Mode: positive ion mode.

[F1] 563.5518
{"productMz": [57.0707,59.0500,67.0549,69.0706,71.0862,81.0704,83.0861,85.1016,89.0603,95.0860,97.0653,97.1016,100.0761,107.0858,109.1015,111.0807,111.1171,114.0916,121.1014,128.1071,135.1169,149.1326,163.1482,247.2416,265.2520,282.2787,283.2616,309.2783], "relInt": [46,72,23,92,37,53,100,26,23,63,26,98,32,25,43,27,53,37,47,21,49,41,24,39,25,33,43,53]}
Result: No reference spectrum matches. Formula: undetermined. Small ions: 163.1482 C12H19+, 149.1326 C11H17+, 135.1169 C10H15+, 121.1014 C9H13+, 114.0916 C6H12NO+, 111.1171 C8H15+, 111.0807 C7H11O+, 109.1015 C8H13+, 107.0858 C8H11+, 100.0761 C5H10NO+, 97.1016 C7H13+, 97.0653 C6H9O+, 95.0860 C7H11+, 89.0603 C4H9O2+, 85.1016 C6H13+, 83.0861 C6H11+, 81.0704 C6H9+, 71.0862 C5H11+, 69.0706 C5H9+, 67.0549 C5H7+, 59.0500 C3H7O+, 57.0707 C4H9+. Often a marker: 89.0603 (polyethylene glycol unit); isomers are possible. It comes off at 39.4 min.

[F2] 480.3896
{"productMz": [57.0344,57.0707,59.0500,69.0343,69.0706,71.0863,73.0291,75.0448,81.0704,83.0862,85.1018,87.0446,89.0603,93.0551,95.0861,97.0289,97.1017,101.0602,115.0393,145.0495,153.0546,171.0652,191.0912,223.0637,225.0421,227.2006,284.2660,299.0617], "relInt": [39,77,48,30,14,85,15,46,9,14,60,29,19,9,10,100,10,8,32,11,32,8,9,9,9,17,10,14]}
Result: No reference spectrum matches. Formula: undetermined. Small ions: 115.0393 C5H7O3+, 101.0602 C5H9O2+, 97.1017 C7H13+, 97.0289 C5H5O2+, 95.0861 C7H11+, 93.0551 C3H9O3+, 89.0603 C4H9O2+, 87.0446 C4H7O2+, 85.1018 C6H13+, 83.0862 C6H11+, 81.0704 C6H9+, 75.0448 C3H7O2+, 73.0291 C3H5O2+, 71.0863 C5H11+, 69.0706 C5H9+, 69.0343 C4H5O+, 59.0500 C3H7O+, 57.0707 C4H9+, 57.0344 C3H5O+. Often a marker: 89.0603 (polyethylene glycol unit); isomers are possible. It comes off at 39.4 min.

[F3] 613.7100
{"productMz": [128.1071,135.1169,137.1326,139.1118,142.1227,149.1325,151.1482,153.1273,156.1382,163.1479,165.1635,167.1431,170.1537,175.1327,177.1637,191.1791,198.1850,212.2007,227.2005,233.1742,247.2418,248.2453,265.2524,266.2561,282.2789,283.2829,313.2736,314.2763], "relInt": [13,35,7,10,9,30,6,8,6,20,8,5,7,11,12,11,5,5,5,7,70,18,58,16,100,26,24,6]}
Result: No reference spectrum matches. Formula: undetermined. Small ions: 151.1482 C11H19+, 149.1325 C11H17+, 137.1326 C10H17+, 135.1169 C10H15+. It comes off at 39.4 min.

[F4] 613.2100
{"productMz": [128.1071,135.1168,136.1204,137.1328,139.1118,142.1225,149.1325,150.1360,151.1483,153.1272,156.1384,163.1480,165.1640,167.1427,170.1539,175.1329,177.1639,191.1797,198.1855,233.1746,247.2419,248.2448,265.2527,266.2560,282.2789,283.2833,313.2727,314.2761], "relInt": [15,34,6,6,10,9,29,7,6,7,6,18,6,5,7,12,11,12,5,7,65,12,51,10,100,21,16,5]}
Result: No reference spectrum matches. Formula: undetermined. Small ions: 165.1640 C12H21+, 151.1483 C11H19+, 149.1325 C11H17+, 137.1328 C10H17+, 135.1168 C10H15+. It comes off at 39.4 min.

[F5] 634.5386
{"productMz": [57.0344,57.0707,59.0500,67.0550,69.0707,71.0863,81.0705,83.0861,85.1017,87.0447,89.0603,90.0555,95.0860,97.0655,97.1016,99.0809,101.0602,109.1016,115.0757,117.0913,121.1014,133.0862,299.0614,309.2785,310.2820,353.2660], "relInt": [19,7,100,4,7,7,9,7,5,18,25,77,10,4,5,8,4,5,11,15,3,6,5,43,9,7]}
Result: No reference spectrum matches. Formula: undetermined. Small ions: 117.0913 C6H13O2+, 115.0757 C6H11O2+, 109.1016 C8H13+, 99.0809 C6H11O+, 97.1016 C7H13+, 95.0860 C7H11+, 90.0555 C3H8NO2+, 89.0603 C4H9O2+, 87.0447 C4H7O2+, 85.1017 C6H13+, 83.0861 C6H11+, 81.0705 C6H9+, 71.0863 C5H11+, 69.0707 C5H9+, 59.0500 C3H7O+, 57.0707 C4H9+, 57.0344 C3H5O+. Often a marker: 89.0603 (polyethylene glycol unit); isomers are possible. It comes off at 39.4 min.

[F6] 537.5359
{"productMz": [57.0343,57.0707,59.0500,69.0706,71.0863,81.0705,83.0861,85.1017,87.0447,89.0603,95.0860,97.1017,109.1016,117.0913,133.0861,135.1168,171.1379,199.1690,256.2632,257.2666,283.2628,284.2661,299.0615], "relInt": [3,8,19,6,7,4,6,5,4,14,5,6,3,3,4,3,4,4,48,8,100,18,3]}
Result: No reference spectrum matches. Formula: undetermined. Small ions: 97.1017 C7H13+, 89.0603 C4H9O2+, 83.0861 C6H11+, 71.0863 C5H11+, 69.0706 C5H9+, 59.0500 C3H7O+, 57.0707 C4H9+. It comes off at 39.4 min.

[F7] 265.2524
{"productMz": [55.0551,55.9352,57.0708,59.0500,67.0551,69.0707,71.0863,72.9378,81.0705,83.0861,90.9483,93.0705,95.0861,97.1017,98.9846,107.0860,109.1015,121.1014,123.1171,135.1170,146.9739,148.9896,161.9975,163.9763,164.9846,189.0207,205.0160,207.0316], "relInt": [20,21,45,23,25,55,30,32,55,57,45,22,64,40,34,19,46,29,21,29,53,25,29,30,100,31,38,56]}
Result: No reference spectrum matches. Formula: undetermined. Small ions: 135.1170 C10H15+, 123.1171 C9H15+, 121.1014 C9H13+, 109.1015 C8H13+, 107.0860 C8H11+, 97.1017 C7H13+, 95.0861 C7H11+, 93.0705 C7H9+, 83.0861 C6H11+, 81.0705 C6H9+, 71.0863 C5H11+, 69.0707 C5H9+, 67.0551 C5H7+, 59.0500 C3H7O+, 57.0708 C4H9+, 55.0551 C4H7+. It comes off at 39.4 min.

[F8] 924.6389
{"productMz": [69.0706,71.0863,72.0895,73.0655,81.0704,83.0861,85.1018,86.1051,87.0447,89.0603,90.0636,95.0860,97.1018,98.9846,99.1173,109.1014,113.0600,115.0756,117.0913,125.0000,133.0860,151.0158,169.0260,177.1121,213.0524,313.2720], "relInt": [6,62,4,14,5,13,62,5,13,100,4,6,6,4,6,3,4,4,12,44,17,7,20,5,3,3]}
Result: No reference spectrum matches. Formula: undetermined. Small ions: 117.0913 C6H13O2+, 99.1173 C7H15+, 97.1018 C7H13+, 95.0860 C7H11+, 89.0603 C4H9O2+, 87.0447 C4H7O2+, 85.1018 C6H13+, 83.0861 C6H11+, 73.0655 C4H9O+, 71.0863 C5H11+, 69.0706 C5H9+. Often a marker: 89.0603 (polyethylene glycol unit); isomers are possible. It comes off at 39.5 min.

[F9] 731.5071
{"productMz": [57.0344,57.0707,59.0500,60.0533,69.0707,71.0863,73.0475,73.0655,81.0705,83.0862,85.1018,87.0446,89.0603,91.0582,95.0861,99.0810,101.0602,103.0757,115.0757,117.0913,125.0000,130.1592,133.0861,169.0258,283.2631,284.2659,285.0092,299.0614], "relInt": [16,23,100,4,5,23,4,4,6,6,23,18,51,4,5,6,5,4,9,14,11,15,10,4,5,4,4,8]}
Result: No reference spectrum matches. Formula: undetermined. Small ions: 130.1592 C8H20N+, 117.0913 C6H13O2+, 115.0757 C6H11O2+, 101.0602 C5H9O2+, 99.0810 C6H11O+, 95.0861 C7H11+, 89.0603 C4H9O2+, 87.0446 C4H7O2+, 85.1018 C6H13+, 83.0862 C6H11+, 81.0705 C6H9+, 71.0863 C5H11+, 59.0500 C3H7O+, 57.0707 C4H9+, 57.0344 C3H5O+. Often a marker: 89.0603 (polyethylene glycol unit); isomers are possible. It comes off at 39.5 min.

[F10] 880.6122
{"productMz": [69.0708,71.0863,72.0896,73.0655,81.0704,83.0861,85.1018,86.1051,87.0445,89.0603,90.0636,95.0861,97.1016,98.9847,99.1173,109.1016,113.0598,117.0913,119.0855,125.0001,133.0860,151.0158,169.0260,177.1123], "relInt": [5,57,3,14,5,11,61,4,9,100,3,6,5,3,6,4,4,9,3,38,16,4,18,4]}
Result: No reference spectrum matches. Formula: undetermined. Small ions: 117.0913 C6H13O2+, 99.1173 C7H15+, 95.0861 C7H11+, 89.0603 C4H9O2+, 87.0445 C4H7O2+, 85.1018 C6H13+, 83.0861 C6H11+, 73.0655 C4H9O+, 71.0863 C5H11+, 69.0708 C5H9+. Often a marker: 89.0603 (polyethylene glycol unit); isomers are possible. It comes off at 39.5 min.

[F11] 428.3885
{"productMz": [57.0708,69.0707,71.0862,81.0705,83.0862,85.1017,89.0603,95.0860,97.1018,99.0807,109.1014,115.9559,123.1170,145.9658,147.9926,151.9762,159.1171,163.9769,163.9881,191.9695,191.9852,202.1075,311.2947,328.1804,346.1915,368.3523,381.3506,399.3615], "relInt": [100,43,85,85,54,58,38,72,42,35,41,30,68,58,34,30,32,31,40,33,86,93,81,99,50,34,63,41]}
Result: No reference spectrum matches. Formula: undetermined. Small ions: 159.1171 C12H15+, 123.1170 C9H15+, 109.1014 C8H13+, 99.0807 C6H11O+, 97.1018 C7H13+, 95.0860 C7H11+, 89.0603 C4H9O2+, 85.1017 C6H13+, 83.0862 C6H11+, 81.0705 C6H9+, 71.0862 C5H11+, 69.0707 C5H9+, 57.0708 C4H9+. Often a marker: 89.0603 (polyethylene glycol unit); isomers are possible. It comes off at 39.5 min.

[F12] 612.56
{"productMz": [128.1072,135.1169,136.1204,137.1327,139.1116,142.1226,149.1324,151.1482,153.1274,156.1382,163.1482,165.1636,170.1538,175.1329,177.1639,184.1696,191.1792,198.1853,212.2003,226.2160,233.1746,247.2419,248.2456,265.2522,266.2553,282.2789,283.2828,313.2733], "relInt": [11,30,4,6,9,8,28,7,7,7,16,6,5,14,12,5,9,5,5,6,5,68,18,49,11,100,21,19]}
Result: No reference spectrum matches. Formula: undetermined. Small ions: 163.1482 C12H19+, 151.1482 C11H19+, 137.1327 C10H17+, 135.1169 C10H15+. It comes off at 39.6 min.

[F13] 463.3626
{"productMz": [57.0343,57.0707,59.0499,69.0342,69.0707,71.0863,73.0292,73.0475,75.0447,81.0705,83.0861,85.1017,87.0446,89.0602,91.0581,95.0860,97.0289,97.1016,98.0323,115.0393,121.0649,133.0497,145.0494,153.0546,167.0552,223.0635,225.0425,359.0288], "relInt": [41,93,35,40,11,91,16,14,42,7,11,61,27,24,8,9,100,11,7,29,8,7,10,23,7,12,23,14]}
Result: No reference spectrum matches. Formula: undetermined. Small ions: 115.0393 C5H7O3+, 97.1016 C7H13+, 97.0289 C5H5O2+, 95.0860 C7H11+, 89.0602 C4H9O2+, 87.0446 C4H7O2+, 85.1017 C6H13+, 83.0861 C6H11+, 81.0705 C6H9+, 75.0447 C3H7O2+, 73.0292 C3H5O2+, 71.0863 C5H11+, 69.0707 C5H9+, 69.0342 C4H5O+, 59.0499 C3H7O+, 57.0707 C4H9+, 57.0343 C3H5O+. Often a marker: 89.0602 (polyethylene glycol unit); isomers are possible. It comes off at 39.6 min.

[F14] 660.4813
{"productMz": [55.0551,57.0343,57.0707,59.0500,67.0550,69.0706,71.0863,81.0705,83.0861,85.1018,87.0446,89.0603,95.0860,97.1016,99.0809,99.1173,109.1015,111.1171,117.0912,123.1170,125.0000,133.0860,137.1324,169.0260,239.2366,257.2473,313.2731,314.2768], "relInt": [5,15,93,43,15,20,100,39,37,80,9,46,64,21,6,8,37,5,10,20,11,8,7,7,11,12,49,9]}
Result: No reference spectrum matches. Formula: undetermined. Small ions: 137.1324 C10H17+, 123.1170 C9H15+, 111.1171 C8H15+, 109.1015 C8H13+, 99.1173 C7H15+, 99.0809 C6H11O+, 97.1016 C7H13+, 95.0860 C7H11+, 89.0603 C4H9O2+, 87.0446 C4H7O2+, 85.1018 C6H13+, 83.0861 C6H11+, 81.0705 C6H9+, 71.0863 C5H11+, 69.0706 C5H9+, 67.0550 C5H7+, 59.0500 C3H7O+, 57.0707 C4H9+, 57.0343 C3H5O+, 55.0551 C4H7+. Often a marker: 89.0603 (polyethylene glycol unit); isomers are possible. It comes off at 39.6 min.

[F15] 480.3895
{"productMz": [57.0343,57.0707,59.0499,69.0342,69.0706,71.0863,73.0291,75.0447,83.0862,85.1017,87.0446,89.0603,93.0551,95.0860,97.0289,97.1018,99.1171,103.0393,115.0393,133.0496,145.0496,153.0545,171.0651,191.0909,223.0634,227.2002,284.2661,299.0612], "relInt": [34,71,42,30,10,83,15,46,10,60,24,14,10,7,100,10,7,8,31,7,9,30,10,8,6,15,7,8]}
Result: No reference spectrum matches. Formula: undetermined. Small ions: 115.0393 C5H7O3+, 103.0393 C4H7O3+, 99.1171 C7H15+, 97.1018 C7H13+, 97.0289 C5H5O2+, 95.0860 C7H11+, 93.0551 C3H9O3+, 89.0603 C4H9O2+, 87.0446 C4H7O2+, 85.1017 C6H13+, 83.0862 C6H11+, 75.0447 C3H7O2+, 73.0291 C3H5O2+, 71.0863 C5H11+, 69.0706 C5H9+, 69.0342 C4H5O+, 59.0499 C3H7O+, 57.0707 C4H9+, 57.0343 C3H5O+. It comes off at 39.6 min.

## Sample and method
Sample origin: Theonella swinhoei
Mass spectrometer: Q Exactive
Study design: Extracts of Theonella swinhoei (white chemotype) sponges from Israel and Japan were analysed by LC-MS to study production of theonellamide peptides. Runs cover whole sponge, separated cell fractions and different extraction or acquisition settings.
Preparation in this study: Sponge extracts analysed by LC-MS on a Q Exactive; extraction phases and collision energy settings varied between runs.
Data set: Theonella swinhoei (white chemotype)
Accession: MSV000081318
